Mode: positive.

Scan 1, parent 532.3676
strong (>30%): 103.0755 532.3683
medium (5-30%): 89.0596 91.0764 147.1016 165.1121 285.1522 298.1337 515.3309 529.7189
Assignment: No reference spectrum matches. Formula: undetermined. Small ions: 147.1016 C7H15O3+, 103.0755 C5H11O2+, 89.0596 C4H9O2+. Often a marker: 89.0596 (polyethylene glycol unit); isomers are possible. Eluted at 4.0 min.

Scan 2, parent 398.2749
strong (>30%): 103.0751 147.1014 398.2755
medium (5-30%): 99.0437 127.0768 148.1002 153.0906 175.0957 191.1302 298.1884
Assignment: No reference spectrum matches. Tentative formulas, best first: C18H40NO8+ (score 0.32, explains 42%). Small ions: 147.1014 C7H15O3+, 103.0751 C5H11O2+. Eluted at 4.0 min.

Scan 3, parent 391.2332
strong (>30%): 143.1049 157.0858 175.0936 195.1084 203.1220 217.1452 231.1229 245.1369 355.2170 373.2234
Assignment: Ion formula C19H35O8+; adduct and structure open. A better scan would help confirm this. Some main peaks are unassigned, so the spectrum may be mixed. Eluted at 4.0 min.

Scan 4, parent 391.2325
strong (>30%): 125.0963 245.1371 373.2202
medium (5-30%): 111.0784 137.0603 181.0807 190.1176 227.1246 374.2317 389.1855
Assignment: Ion formula C19H35O8+; adduct and structure open. A better scan would help confirm this. Eluted at 4.0 min.

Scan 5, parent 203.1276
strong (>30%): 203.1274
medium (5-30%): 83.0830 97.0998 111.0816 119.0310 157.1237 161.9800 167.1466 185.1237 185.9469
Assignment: Ion formula C10H19O4+; adduct and structure open. A better scan would help confirm this. Eluted at 4.0 min.

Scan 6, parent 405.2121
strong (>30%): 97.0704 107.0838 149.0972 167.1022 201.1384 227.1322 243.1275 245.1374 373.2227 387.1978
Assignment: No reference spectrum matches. Formula: undetermined. Eluted at 4.0 min.

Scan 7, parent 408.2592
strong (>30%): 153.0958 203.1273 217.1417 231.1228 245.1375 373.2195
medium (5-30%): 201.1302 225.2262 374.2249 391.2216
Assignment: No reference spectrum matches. Formula: undetermined. Eluted at 4.1 min.

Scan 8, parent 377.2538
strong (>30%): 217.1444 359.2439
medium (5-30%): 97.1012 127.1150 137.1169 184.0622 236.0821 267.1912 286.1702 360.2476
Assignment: Best ion formula, uncertain: C19H37O7+. Some main peaks are unassigned, so the spectrum may be mixed. Eluted at 4.1 min.

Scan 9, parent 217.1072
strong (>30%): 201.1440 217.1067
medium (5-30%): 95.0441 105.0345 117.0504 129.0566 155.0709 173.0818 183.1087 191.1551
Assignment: Best ion formula, uncertain: C10H17O5+. Another ion of the same compound would help confirm this. Eluted at 4.1 min.

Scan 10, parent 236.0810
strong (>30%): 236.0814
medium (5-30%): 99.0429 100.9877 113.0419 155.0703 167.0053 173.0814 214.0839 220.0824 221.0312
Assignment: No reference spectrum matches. Formula: undetermined. Small ions: 155.0703 C8H11O3+. Eluted at 4.1 min.

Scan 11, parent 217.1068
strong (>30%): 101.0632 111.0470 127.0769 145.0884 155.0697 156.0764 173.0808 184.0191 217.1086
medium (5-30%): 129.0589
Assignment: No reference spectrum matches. Formula: undetermined. Small ions: 156.0764 C6H10N3O2+. Eluted at 4.1 min.

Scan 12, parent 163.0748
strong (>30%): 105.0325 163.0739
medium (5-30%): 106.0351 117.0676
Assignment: Ion formula C10H11O2+; adduct and structure open. A better scan would help confirm this. (p = 0.94). Eluted at 4.2 min.
Peak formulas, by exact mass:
  105.0325 = C7H5O+ (loss of C3H6O)
  163.0739 = C10H11O2+ (precursor)
Structure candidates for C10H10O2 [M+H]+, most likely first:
  Allyl benzoate, C=CCOC(=O)c1ccccc1, p=13%
  Benzoylacetone, CC(=O)CC(=O)c1ccccc1, p=12%
  1-ethyl-3-phenyl-2,4-dioxabicyclo[1.1.0]butane, CCC12OC1(c1ccccc1)O2, p=3%
  other, p=72%

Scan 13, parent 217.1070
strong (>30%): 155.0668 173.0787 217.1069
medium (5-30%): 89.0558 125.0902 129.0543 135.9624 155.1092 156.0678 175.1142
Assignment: Best ion formula, uncertain: C10H17O5+. Another ion of the same compound would help confirm this. Some main peaks are unassigned, so the spectrum may be mixed. Eluted at 4.2 min.

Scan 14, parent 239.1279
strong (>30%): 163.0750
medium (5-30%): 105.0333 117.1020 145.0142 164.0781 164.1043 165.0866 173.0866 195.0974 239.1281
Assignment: Best ion formula, uncertain: C13H19O4+. (p = 0.55). Eluted at 4.2 min.
Peak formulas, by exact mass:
  105.0333 = C7H5O+
  163.0750 = C10H11O2+ (loss of C3H8O2)
  239.1281 = C13H19O4+ (precursor)

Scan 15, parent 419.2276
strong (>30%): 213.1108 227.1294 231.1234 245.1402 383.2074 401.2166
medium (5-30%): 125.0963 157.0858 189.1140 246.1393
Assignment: Ion formula C20H35O9+; adduct and structure open. A better scan would help confirm this. Eluted at 4.2 min.

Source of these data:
Sample origin: Homo sapiens
Acquired on: maXis
Run details: method: C18 reverse phase, ESI positive, maXis; extract: ethanol-water (1:1); clinical group: psoriasis; material: skin swab
Study: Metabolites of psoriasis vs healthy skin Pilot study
